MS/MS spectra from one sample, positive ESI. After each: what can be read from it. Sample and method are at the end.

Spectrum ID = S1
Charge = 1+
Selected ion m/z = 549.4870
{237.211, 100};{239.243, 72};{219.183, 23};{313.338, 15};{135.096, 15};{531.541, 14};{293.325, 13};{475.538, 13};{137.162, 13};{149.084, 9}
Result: The ion is C35H65O4+. A better scan would help confirm this. RT 43.7 min.

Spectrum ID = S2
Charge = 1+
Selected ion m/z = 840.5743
{184.073, 100} "C5H15NO4P+";{198.974, 42};{95.086, 11} "C7H11+";{313.274, 10} "C19H37O3+";{623.502, 10};{125.000, 7} "C2H6O4P+";{131.085, 6} "C10H11+";{91.054, 6} "C7H7+";{119.086, 6} "C9H11+";{93.070, 5} "C7H9+"
Result: Likely the lipid PS 40:4 (C46H82NO10P, [M+H]+). Confidence 0.74. RT 43.8 min.

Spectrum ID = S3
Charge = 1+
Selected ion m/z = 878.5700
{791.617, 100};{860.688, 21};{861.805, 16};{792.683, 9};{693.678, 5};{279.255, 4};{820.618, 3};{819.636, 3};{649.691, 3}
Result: The ion is C52H81NO8P+. A better scan would help confirm this. Much of the strong signal is not assigned to this ion. RT 44.1 min.

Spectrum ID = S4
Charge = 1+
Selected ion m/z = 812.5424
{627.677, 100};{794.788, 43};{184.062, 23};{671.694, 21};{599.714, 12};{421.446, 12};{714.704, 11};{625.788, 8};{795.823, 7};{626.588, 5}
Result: Tentative composition C44H79NO10P+. Much of the strong signal is not assigned to this ion. RT 44.2 min.

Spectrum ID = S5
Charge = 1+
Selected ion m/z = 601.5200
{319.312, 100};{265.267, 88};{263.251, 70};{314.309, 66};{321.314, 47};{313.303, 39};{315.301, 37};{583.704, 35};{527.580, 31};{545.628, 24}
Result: Tentative composition C39H69O4+. A better scan would help confirm this. RT 44.4 min.

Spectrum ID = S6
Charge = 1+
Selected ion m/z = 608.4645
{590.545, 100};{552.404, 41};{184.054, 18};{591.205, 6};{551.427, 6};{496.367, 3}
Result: The ion is C32H67NO7P+. A better scan would help confirm this. Much of the strong signal is not assigned to this ion. RT 44.5 min.

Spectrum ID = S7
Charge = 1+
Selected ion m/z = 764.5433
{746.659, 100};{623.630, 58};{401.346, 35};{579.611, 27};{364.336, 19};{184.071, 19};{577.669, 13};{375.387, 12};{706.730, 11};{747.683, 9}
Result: Tentative composition C40H79NO10P+. Much of the strong signal is not assigned to this ion. RT 44.5 min.

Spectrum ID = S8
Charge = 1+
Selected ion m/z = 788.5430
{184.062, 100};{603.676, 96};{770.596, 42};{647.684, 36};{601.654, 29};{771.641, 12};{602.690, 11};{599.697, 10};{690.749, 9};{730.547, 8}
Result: Tentative composition C42H79NO10P+. Much of the strong signal is not assigned to this ion. RT 44.6 min.

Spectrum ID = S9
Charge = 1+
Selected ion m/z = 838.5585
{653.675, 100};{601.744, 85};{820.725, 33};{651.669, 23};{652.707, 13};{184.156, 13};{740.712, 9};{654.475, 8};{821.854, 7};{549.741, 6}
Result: Tentative composition C46H81NO10P+. Much of the strong signal is not assigned to this ion. RT 44.6 min.

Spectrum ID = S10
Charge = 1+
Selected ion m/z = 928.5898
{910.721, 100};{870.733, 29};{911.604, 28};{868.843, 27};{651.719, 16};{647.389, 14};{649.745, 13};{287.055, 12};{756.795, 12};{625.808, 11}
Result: Tentative composition C49H87NO13P+. Much of the strong signal is not assigned to this ion. RT 44.9 min.

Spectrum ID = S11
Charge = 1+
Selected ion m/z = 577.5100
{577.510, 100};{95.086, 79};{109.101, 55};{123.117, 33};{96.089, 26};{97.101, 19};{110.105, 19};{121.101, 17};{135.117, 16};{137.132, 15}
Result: Small ions: 137.132 C10H17+, 135.117 C10H15+, 123.117 C9H15+, 121.101 C9H13+, 109.101 C8H13+, 97.101 C7H13+, 95.086 C7H11+. Tentative formulas, best first: C37H70O2P+, score 0.76. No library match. RT 45.0 min.

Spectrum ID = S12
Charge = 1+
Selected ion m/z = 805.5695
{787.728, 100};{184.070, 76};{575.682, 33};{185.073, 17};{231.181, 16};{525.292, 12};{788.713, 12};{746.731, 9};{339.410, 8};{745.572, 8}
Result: Tentative composition C42H82N2O10P+. RT 45.1 min.

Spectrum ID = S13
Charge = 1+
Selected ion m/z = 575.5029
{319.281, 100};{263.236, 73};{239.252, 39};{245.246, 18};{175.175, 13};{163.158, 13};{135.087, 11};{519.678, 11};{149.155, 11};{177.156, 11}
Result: Tentative composition C37H67O4+. RT 45.2 min.

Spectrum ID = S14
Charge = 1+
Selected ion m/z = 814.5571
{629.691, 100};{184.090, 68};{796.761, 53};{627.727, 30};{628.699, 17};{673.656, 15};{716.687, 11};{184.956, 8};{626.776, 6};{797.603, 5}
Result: Tentative composition C44H81NO10P+. Much of the strong signal is not assigned to this ion. RT 45.4 min.

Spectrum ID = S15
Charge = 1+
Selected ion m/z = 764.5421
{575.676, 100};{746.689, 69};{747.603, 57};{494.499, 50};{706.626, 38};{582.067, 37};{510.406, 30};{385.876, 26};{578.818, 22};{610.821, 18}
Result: Tentative composition C40H79NO10P+. Much of the strong signal is not assigned to this ion. RT 45.5 min.

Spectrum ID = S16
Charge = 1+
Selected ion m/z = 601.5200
{601.518, 100} "C39H69O4+ precursor";{95.086, 84} "C7H11+";{109.101, 58} "C8H13+";{121.101, 48} "C9H13+";{93.070, 38} "C7H9+";{107.086, 34} "C8H11+";{135.117, 32} "C10H15+";{123.117, 31} "C9H15+";{97.101, 26} "C7H13+";{163.148, 22} "C12H19+"
Result: C39H69O4+; most likely C39H70O5 as [M+H-H2O]+. No structure assigned. Confidence 0.83. RT 45.6 min.

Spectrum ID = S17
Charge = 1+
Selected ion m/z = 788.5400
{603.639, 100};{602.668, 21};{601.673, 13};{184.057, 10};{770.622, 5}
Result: Tentative composition C42H79NO10P+. Much of the strong signal is not assigned to this ion. RT 45.6 min.

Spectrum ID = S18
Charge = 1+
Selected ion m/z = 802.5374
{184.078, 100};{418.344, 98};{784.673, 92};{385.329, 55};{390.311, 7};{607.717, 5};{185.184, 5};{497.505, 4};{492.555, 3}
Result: Tentative composition C46H77NO8P+. Much of the strong signal is not assigned to this ion. RT 45.6 min.

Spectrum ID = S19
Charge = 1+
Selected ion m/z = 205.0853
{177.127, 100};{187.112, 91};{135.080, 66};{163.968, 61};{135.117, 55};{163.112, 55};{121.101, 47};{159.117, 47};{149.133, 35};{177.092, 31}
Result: Tentative composition C12H13O3+. RT 45.8 min.

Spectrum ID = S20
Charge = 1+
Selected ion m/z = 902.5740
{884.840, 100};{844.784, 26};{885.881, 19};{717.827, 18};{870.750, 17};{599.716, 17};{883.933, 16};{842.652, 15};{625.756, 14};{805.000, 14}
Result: Tentative composition C47H85NO13P+. Much of the strong signal is not assigned to this ion. RT 45.8 min.

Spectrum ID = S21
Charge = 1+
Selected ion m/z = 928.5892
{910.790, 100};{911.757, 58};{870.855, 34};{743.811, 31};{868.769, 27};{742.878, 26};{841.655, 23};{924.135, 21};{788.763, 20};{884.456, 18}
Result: Tentative composition C49H87NO13P+. Much of the strong signal is not assigned to this ion. RT 45.9 min.

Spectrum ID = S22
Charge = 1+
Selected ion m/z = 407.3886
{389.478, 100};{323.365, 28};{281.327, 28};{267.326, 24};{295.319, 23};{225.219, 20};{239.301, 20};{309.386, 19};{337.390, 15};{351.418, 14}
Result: The ion is C27H51O2+. A better scan would help confirm this. Much of the strong signal is not assigned to this ion. RT 46.0 min.

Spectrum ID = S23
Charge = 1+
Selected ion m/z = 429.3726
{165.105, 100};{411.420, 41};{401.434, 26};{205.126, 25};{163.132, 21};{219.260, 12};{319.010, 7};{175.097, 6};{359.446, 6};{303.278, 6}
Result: The ion is C29H49O2+. A better scan would help confirm this. Much of the strong signal is not assigned to this ion. RT 46.3 min.

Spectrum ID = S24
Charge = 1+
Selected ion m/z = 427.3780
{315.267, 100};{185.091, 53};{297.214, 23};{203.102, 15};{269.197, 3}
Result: The ion is C26H51O4+. A better scan would help confirm this. Much of the strong signal is not assigned to this ion. RT 46.5 min.

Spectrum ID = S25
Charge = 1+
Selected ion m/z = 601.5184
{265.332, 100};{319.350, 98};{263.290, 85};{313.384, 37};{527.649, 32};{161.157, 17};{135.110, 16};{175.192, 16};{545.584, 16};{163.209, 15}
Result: Tentative composition C39H69O4+. A better scan would help confirm this. RT 46.6 min.

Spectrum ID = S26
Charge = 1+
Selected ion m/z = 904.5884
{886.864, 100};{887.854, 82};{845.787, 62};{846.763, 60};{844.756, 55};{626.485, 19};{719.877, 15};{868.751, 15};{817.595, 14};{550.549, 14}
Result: Tentative composition C47H87NO13P+. Much of the strong signal is not assigned to this ion. RT 46.7 min.

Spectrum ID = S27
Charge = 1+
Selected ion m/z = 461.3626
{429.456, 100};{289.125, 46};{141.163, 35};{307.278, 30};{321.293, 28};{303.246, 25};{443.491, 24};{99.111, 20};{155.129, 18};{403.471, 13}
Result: Tentative composition C29H49O4+. A better scan would help confirm this. Much of the strong signal is not assigned to this ion. RT 46.9 min.

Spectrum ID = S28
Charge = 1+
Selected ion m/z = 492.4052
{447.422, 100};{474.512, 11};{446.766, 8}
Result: Tentative composition C30H54NO4+. A better scan would help confirm this. Much of the strong signal is not assigned to this ion. RT 47.0 min.

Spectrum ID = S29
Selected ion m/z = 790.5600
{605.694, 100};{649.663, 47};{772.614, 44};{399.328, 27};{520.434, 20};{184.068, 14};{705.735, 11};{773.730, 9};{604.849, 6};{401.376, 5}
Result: Tentative composition C42H81NO10P+. Much of the strong signal is not assigned to this ion. RT 47.0 min.

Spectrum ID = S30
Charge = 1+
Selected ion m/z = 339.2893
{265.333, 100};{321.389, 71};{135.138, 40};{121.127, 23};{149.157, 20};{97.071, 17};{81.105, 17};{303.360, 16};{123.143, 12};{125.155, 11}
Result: The ion is C21H39O3+. A better scan would help confirm this. Much of the strong signal is not assigned to this ion. RT 47.0 min.

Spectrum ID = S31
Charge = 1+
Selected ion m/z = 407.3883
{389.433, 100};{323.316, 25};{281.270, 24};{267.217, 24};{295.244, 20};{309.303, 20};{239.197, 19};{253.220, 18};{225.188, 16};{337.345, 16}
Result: The ion is C27H51O2+. A better scan would help confirm this. Much of the strong signal is not assigned to this ion. RT 47.0 min.

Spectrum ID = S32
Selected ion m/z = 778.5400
{184.096, 100} "C9H14NO3+";{719.565, 18};{718.584, 17};{637.673, 9};{760.708, 5};{418.330, 3};{594.614, 3}
Result: Tentatively the lipid PC 36:6 (C44H76NO8P, [M+H]+). A better scan would help confirm this. Confidence 0.69. RT 47.3 min.

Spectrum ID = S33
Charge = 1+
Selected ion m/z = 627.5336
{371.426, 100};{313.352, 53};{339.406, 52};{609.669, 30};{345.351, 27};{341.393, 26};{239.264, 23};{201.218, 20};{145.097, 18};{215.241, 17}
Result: The ion is C41H71O4+. A better scan would help confirm this. RT 47.6 min.

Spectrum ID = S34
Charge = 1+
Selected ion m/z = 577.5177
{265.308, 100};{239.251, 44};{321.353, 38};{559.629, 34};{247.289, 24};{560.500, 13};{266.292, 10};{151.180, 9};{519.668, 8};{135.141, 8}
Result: The ion is C37H69O4+. A better scan would help confirm this. RT 47.7 min.

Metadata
Organism or sample type: Mus musculus; MERS coronavirus
Instrument: LTQ Orbitrap Velos
Study design: Lipidomics of lungs from hDPP4 transgenic mice infected with mouse-adapted icMERS-CoV at two doses, compared with mock-infected controls, sampled on days 2, 4 and 7. The study is part of a multi-omics compendium of host responses to viral infection.
Method: lipidomics LC-MS/MS positive mode, LTQ Orbitrap Velos, HSS T3
Time: day 7
Material: lung
Dose: 5x10^6 pfu
Treatment: icMERS-CoV MA1 infection, 5x10^6 pfu
Strain: C57BL/6J-hDPP4
Dataset: Mouse lung lipidome response to an icMERS coronavirus MM001
